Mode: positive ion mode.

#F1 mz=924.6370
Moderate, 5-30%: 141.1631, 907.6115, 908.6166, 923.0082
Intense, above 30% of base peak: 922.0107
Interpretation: Losses from the precursor: NH3 to 907.6115. By mass alone: 141.1631 C10H21+. tR 502 s.

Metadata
Organism: Homo sapiens
Acquired on: maXis
Study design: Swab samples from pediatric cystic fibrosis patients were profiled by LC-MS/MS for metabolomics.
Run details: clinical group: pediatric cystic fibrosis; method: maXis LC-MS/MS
Project: Pediatric CF samples
Keywords: Cystic fibrosis, pediatric
Repository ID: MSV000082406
